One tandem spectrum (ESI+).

{"spectrum_id": "F1", "parent_mz": 257.2200, "precursor_charge": "1+", "peaks": {"70.0656": [28, "C4H8N+ loss of C10H21NO2"], "72.0812": [15, "C4H10N+ loss of C10H19NO2"], "84.0448": [7, "C4H6NO+ loss of C10H23NO"], "84.0810": [33, "C5H10N+ loss of C9H19NO2"], "86.0602": [7, "C4H8NO+ loss of C10H21NO"], "86.0966": [100, "C5H12N+ loss of C9H17NO2"], "95.0857": [8, "C7H11+ loss of C7H18N2O2"], "98.0966": [8, "C6H12N+ loss of C8H17NO2"], "100.0759": [11, "C5H10NO+ loss of C9H19NO"], "103.1231": [9, "C5H15N2+ loss of C9H14O2"], "114.0917": [9, "C6H12NO+ loss of C8H17NO"], "116.0707": [7, "C5H10NO2+ loss of C9H19N"], "128.1071": [8, "C7H14NO+ loss of C7H15NO"], "129.1023": [10, "C6H13N2O+ loss of C8H16O"], "212.1269": 7, "239.1403": 15, "240.1960": [32, "C14H26NO2+ loss of NH3"], "257.2223": [28, "C14H29N2O2+ (precursor)"]}}
Result: Likely formula C14H28N2O2 ([M+H]+, ion C14H29N2O2+). (p = 0.74). RT 0.6 min.

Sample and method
Sample origin: Homo sapiens
MS platform: Q Exactive
Preparation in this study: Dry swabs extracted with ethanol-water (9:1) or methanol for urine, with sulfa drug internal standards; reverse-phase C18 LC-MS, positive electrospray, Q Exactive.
Sample: method: C18 positive ESI, Q Exactive; material: feces; extract: ethanol-water (9:1); clinical group: healthy
Dataset: Amerindians UrbanizationGradient
Keywords: feces, urine, skin, urban
